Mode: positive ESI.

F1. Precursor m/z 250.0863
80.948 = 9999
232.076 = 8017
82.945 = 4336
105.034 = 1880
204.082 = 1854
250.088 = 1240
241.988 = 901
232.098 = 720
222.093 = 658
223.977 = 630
Likely formula C16H11NO2 ([M+H]+, ion C16H12NO2+). Much of the strong signal is not assigned to this ion. Retention 469 s.

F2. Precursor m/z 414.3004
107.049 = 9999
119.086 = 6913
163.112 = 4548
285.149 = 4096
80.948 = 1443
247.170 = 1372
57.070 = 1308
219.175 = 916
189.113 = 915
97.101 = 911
Tentative composition C26H40NO3+. Confidence 0.85. Retention 472 s.
Peak formulas, by exact mass: 57.070 C4H9+; 97.101 C7H13+; 107.049 C7H7O+; 119.086 C9H11+; 163.112 C11H15O+; 219.175 C15H23O+; 247.170 C16H23O2+; 285.149 C18H21O3+

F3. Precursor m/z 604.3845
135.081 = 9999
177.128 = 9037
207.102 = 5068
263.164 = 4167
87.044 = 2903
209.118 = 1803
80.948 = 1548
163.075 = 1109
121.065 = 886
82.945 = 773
Likely formula C34H50O8 ([M+NH4]+, ion C34H54NO8+). Confidence 0.92. Retention 472 s.
Chance of each structure for C34H50O8 [M+NH4]+: Cc1cc(CCC(=O)OCCOCCOCCOC(=O)CCc2cc(C)c(O)c(C(C)(C)C)c2)cc(C(C)(C)C)c1O: 0.30; Cc1cc(O)c(C(C)(C)C)cc1CCC(=O)OCCOCCOCCOC(=O)CCc1cc(C(C)(C)C)c(O)cc1C: 0.06; CCC(C)c1cc(CCC(=O)OCCOCCOCCOC(=O)CCc2cc(C)c(O)c(C(C)CC)c2)cc(C)c1O: 0.04; Cc1cc(CCC(=O)OCCOCCOCCOC(=O)CCc2cc(C)cc(C(C)(C)C)c2O)c(O)c(C(C)(C)C)c1: 0.03; something else: 0.57
Peak formulas, by exact mass: 87.044 C4H7O2+; 121.065 C8H9O+; 135.081 C9H11O+; 163.075 C10H11O2+; 177.128 C12H17O+; 207.102 C12H15O3+; 209.118 C12H17O3+; 263.164 C16H23O3+

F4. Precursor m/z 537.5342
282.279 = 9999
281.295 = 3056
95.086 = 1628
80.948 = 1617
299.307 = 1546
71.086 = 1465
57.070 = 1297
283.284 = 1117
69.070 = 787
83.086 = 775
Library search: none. Tentative formulas, best first: C34H69N2O2+ 0.18. By mass alone: 95.086 C7H11+, 83.086 C6H11+, 71.086 C5H11+, 69.070 C5H9+, 57.070 C4H9+. Retention 472 s.

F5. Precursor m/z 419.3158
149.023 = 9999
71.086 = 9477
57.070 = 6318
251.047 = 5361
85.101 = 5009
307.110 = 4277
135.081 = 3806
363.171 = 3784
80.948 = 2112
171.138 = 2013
Likely formula C26H42O4 ([M+H]+, ion C26H43O4+). Likely class: Benzene and substituted derivatives. Confidence 0.97. Retention 475 s.
Chance of each structure for C26H42O4 [M+H]+: Diisononyl phthalate, CC(C)CCCCCCOC(=O)c1ccccc1C(=O)OCCCCCCC(C)C: 0.30; Maxacalcitol, C=C1C(=CC=C2CCCC3(C)C2CCC3C(C)OCCC(C)(C)O)CC(O)CC1O: 0.09; Octyl decyl phthalate, CCCCCCCCCCOC(=O)c1ccccc1C(=O)OCCCCCCCC: 0.05; Dinonyl phthalate, CCCCCCCCCOC(=O)c1ccccc1C(=O)OCCCCCCCCC: 0.04; Bis(3,5,5-trimethylhexyl) phthalate, CC(CCOC(=O)c1ccccc1C(=O)OCCC(C)CC(C)(C)C)CC(C)(C)C: 0.04; something else: 0.48
Peak formulas, by exact mass: 57.070 C4H9+; 71.086 C5H11+; 85.101 C6H13+; 135.081 C9H11O+; 149.023 C8H5O3+; 171.138 C10H19O2+

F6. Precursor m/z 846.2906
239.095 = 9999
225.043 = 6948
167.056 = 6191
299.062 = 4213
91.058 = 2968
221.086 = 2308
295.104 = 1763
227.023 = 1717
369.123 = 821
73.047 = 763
Reads as siloxane background ion. Confidence 0.95. Retention 476 s.

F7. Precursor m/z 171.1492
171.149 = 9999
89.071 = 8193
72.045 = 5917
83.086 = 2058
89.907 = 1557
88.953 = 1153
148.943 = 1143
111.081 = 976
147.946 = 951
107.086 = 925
[M+H]+ of C9H18N2O; a weak lead is 3-Cyclohexyl-1,1-dimethylurea, CN(C)C(=O)NC1CCCCC1 or something close to it. Confidence 0.54. Retention 478 s.
Chance of each structure for C9H18N2O [M+H]+: 3-Cyclohexyl-1,1-dimethylurea, CN(C)C(=O)NC1CCCCC1: 0.31; something else: 0.69
Peak formulas, by exact mass: 72.045 C3H6NO+ (C6H13N lost); 83.086 C6H11+ (C3H8N2O lost); 89.071 C3H9N2O+ (C6H10 lost); 107.086 C8H11+ (CH8N2O lost); 111.081 C7H11O+ (C2H8N2 lost); 171.149 C9H19N2O+ (precursor)

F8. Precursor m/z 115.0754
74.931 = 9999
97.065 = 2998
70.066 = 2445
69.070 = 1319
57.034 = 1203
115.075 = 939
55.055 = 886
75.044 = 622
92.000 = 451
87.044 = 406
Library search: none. No formula scored well. Mass differences fit H2O to 97.065, CH2O2 to 69.070. By mass alone: 97.065 C6H9O+, 75.044 C3H7O2+, 70.066 C4H8N+, 69.070 C5H9+, 57.034 C3H5O+, 55.055 C4H7+. Retention 479 s.

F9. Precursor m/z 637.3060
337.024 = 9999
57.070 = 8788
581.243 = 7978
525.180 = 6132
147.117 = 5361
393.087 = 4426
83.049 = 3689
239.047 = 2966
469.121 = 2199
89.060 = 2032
Tentative composition C33H51O8P2+. Confidence 0.66. Retention 481 s.
Chance of each structure for C33H50O8P2 [M+H]+: CC(C)(C)c1ccc(OP2(=O)OCC3(CO2)COP(=O)(Oc2ccc(C(C)(C)C)cc2C(C)(C)C)OC3)c(C(C)(C)C)c1: 0.49; something else: 0.51
Peak formulas, by exact mass: 57.070 C4H9+; 83.049 C5H7O+; 147.117 C11H15+; 239.047 C11H12O4P+; 337.024 C11H15O8P2+; 393.087 C15H23O8P2+; 525.180 C25H35O8P2+; 581.243 C29H43O8P2+ (C4H8 lost)

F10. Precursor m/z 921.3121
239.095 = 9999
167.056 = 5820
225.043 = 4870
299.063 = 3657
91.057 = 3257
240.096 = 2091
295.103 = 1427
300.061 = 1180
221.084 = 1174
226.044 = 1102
Reads as siloxane background ion. Confidence 0.95. Retention 486 s.

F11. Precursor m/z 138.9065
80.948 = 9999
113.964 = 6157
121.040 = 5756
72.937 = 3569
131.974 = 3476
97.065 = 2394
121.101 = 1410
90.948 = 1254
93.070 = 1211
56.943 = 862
Reads as inorganic or metal-containing ion. Confidence 0.80. Retention 489 s.

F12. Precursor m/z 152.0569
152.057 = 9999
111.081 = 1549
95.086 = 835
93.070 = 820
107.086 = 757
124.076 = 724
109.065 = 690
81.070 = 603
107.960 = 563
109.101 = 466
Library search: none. No formula scored well. Retention 490 s.

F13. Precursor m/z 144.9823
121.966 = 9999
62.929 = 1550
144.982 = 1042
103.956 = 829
Reads as inorganic or metal-containing ion. Confidence 0.80. Retention 493 s.

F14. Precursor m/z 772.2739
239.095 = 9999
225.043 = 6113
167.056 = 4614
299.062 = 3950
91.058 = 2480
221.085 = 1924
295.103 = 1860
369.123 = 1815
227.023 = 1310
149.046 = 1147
Reads as siloxane background ion. Confidence 0.95. Retention 498 s.

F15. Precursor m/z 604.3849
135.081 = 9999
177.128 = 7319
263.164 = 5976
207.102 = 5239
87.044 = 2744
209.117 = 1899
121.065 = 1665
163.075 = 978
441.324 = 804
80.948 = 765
Likely formula C34H50O8 ([M+NH4]+, ion C34H54NO8+). Likely class: Benzene and substituted derivatives. Confidence 0.90. Retention 502 s.
Chance of each structure for C34H50O8 [M+NH4]+: Cc1cc(CCC(=O)OCCOCCOCCOC(=O)CCc2cc(C)c(O)c(C(C)(C)C)c2)cc(C(C)(C)C)c1O: 0.30; Cc1cc(O)c(C(C)(C)C)cc1CCC(=O)OCCOCCOCCOC(=O)CCc1cc(C(C)(C)C)c(O)cc1C: 0.06; CCC(C)c1cc(CCC(=O)OCCOCCOCCOC(=O)CCc2cc(C)c(O)c(C(C)CC)c2)cc(C)c1O: 0.04; Cc1cc(CCC(=O)OCCOCCOCCOC(=O)CCc2cc(C)cc(C(C)(C)C)c2O)c(O)c(C(C)(C)C)c1: 0.03; something else: 0.57
Peak formulas, by exact mass: 87.044 C4H7O2+; 121.065 C8H9O+; 135.081 C9H11O+; 163.075 C10H11O2+; 177.128 C12H17O+; 207.102 C12H15O3+; 209.117 C12H17O3+; 263.164 C16H23O3+

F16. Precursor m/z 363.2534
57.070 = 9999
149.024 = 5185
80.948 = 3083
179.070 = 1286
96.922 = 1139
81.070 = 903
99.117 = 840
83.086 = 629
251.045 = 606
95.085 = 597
[M+H]+ of C22H34O4; a weak lead is Diheptyl phthalate, CCCCCCCOC(=O)c1ccccc1C(=O)OCCCCCCC or something close to it. Likely class: Benzene and substituted derivatives. Confidence 0.62. Retention 502 s.
Chance of each structure for C22H34O4 [M+H]+: Diisoheptyl phthalate, CC(C)CCCCOC(=O)c1ccccc1C(=O)OCCCCC(C)C: 0.30; Diheptyl phthalate, CCCCCCCOC(=O)c1ccccc1C(=O)OCCCCCCC: 0.13; bis(4,4-dimethylpentyl) benzene-1,2-dicarboxylate, CC(C)(C)CCCOC(=O)c1ccccc1C(=O)OCCCC(C)(C)C: 0.08; bis(2-ethylpentyl) benzene-1,2-dicarboxylate, CCCC(CC)COC(=O)c1ccccc1C(=O)OCC(CC)CCC: 0.05; bis(4-methylhexyl) benzene-1,2-dicarboxylate, CCC(C)CCCOC(=O)c1ccccc1C(=O)OCCCC(C)CC: 0.05; something else: 0.39
Peak formulas, by exact mass: 57.070 C4H9+; 81.070 C6H9+; 83.086 C6H11+; 95.085 C7H11+; 99.117 C7H15+; 149.024 C8H5O3+; 179.070 C10H11O3+

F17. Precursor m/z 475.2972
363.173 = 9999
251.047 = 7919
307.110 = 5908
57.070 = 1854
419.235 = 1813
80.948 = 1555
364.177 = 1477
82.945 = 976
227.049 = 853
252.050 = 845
Likely formula C28H43O4P ([M+H]+, ion C28H44O4P+). Confidence 0.87. Retention 504 s.
Chance of each structure for C28H43O4P [M+H]+: bis(2,4-ditert-butylphenyl) hydrogen phosphate, CC(C)(C)c1ccc(OP(=O)(O)Oc2ccc(C(C)(C)C)cc2C(C)(C)C)c(C(C)(C)C)c1: 0.30; bis(2,6-ditert-butylphenyl) hydrogen phosphate, CC(C)(C)c1cccc(C(C)(C)C)c1OP(=O)(O)Oc1c(C(C)(C)C)cccc1C(C)(C)C: 0.07; CC(C)(C)CC(C)(C)c1ccc(OP(=O)(O)Oc2ccc(C(C)(C)CC(C)(C)C)cc2)cc1: 0.04; bis(3,5-ditert-butylphenyl) hydrogen phosphate, CC(C)(C)c1cc(OP(=O)(O)Oc2cc(C(C)(C)C)cc(C(C)(C)C)c2)cc(C(C)(C)C)c1: 0.03; something else: 0.56
Peak formulas, by exact mass: 57.070 C4H9+; 251.047 C12H12O4P+; 307.110 C16H20O4P+; 363.173 C20H28O4P+; 419.235 C24H36O4P+ (C4H8 lost)

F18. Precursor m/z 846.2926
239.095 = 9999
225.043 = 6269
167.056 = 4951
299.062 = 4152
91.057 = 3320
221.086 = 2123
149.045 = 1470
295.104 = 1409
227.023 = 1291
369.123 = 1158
Reads as siloxane background ion. Confidence 0.95. Retention 506 s.

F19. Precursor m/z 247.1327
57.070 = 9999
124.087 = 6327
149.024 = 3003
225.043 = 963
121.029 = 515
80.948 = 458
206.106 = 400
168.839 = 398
Tentative composition C15H19O3+. Confidence 0.74. Retention 508 s.
Peak formulas, by exact mass: 57.070 C4H9+; 121.029 C7H5O2+; 149.024 C8H5O3+ (C7H14 lost)

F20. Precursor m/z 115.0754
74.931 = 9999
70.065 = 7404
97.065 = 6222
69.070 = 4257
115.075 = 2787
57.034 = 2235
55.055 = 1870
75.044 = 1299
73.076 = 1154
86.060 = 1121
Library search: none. No formula scored well. Mass differences fit H2O to 97.065, CH2O2 to 69.070, C2H4O2 to 55.055. By mass alone: 97.065 C6H9O+, 86.060 C4H8NO+, 75.044 C3H7O2+, 73.076 C3H9N2+, 70.065 C4H8N+, 69.070 C5H9+, 57.034 C3H5O+, 55.055 C4H7+. Retention 510 s.

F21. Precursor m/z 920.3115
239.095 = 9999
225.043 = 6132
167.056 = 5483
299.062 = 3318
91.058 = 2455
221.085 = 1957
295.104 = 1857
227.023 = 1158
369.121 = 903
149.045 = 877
Reads as siloxane background ion. Confidence 0.95. Retention 516 s.

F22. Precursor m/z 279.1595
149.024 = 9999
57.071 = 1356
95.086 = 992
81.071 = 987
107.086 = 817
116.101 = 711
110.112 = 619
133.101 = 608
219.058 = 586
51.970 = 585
Likely formula C16H22O4 ([M+H]+, ion C16H23O4+). Confidence 0.84. Retention 518 s.
Chance of each structure for C16H22O4 [M+H]+: Dibutyl phthalate, CCCCOC(=O)c1ccccc1C(=O)OCCCC: 0.20; Diisobutyl phthalate, CC(C)COC(=O)c1ccccc1C(=O)OCC(C)C: 0.07; MEHP, CCCCC(CC)COC(=O)c1ccccc1C(=O)O: 0.07; Octyl hydrogen phthalate, CCCCCCCCOC(=O)c1ccccc1C(=O)O: 0.05; something else: 0.61
Peak formulas, by exact mass: 57.071 C4H9+; 81.071 C6H9+; 95.086 C7H11+; 107.086 C8H11+; 133.101 C10H13+; 149.024 C8H5O3+

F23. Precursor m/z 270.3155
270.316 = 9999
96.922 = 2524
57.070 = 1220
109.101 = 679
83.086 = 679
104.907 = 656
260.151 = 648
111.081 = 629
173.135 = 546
Tentative composition C18H40N+. Retention 519 s.

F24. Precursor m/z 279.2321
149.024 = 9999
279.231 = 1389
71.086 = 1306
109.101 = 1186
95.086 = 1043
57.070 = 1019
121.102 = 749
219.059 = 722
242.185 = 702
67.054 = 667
Ion formula C18H31O2+; adduct and structure open. Much of the strong signal is not assigned to this ion. Retention 519 s.

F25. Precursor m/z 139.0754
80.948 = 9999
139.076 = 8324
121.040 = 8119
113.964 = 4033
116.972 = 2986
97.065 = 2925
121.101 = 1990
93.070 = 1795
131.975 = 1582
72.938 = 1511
Ion formula C8H11O2+; adduct and structure open. Much of the strong signal is not assigned to this ion. Retention 525 s.

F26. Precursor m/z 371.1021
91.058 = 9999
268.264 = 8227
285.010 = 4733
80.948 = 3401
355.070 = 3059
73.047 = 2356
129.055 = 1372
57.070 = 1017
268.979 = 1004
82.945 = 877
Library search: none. No formula scored well. By mass alone: 129.055 C6H9O3+, 57.070 C4H9+. Retention 526 s.

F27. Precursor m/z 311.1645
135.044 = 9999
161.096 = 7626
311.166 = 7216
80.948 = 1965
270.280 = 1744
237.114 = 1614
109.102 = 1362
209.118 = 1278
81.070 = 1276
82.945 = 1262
[M+H]+ of C20H22O3; best candidate, uncertain: Avobenzone, COc1ccc(C(=O)CC(=O)c2ccc(C(C)(C)C)cc2)cc1. Likely class: Linear 1,3-diarylpropanoids. Confidence 0.58. Retention 527 s.
Chance of each structure for C20H22O3 [M+H]+: Avobenzone, COc1ccc(C(=O)CC(=O)c2ccc(C(C)(C)C)cc2)cc1: 0.58; something else: 0.42
Peak formulas, by exact mass: 81.070 C6H9+; 109.102 C8H13+; 135.044 C8H7O2+; 161.096 C11H13O+; 209.118 C12H17O3+; 311.166 C20H23O3+ (precursor)

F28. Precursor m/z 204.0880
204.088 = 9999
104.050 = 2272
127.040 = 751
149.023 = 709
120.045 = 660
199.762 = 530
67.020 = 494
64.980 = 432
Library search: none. No formula scored well. By mass alone: 127.040 C6H7O3+. Retention 531 s.

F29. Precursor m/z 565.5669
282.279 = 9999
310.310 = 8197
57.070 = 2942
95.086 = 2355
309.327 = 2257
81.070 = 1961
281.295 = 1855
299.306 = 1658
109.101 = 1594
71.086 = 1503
Likely formula C36H72N2O2 ([M+H]+, ion C36H73N2O2+). Confidence 0.83. Retention 533 s.
Chance of each structure for C36H72N2O2 [M+H]+: N-[2-(hexadecanoylamino)ethyl]octadecanamide, CCCCCCCCCCCCCCCCCC(=O)NCCNC(=O)CCCCCCCCCCCCCCC: 0.30; N-[4-(hexadecanoylamino)butyl]hexadecanamide, CCCCCCCCCCCCCCCC(=O)NCCCCNC(=O)CCCCCCCCCCCCCCC: 0.06; something else: 0.64
Peak formulas, by exact mass: 57.070 C4H9+; 71.086 C5H11+; 81.070 C6H9+; 95.086 C7H11+; 109.101 C8H13+; 281.295 C18H37N2+; 282.279 C18H36NO+; 299.306 C18H39N2O+; 309.327 C20H41N2+; 310.310 C20H40NO+

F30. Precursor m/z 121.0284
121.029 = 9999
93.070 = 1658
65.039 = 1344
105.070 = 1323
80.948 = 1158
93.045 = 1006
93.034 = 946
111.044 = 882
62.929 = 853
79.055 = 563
Ion formula C7H5O2+; adduct and structure open. Retention 538 s.

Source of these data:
Mass spectrometer: Q Exactive
Run details: run type: medium control
Study: Cheese culture extracts 20190516
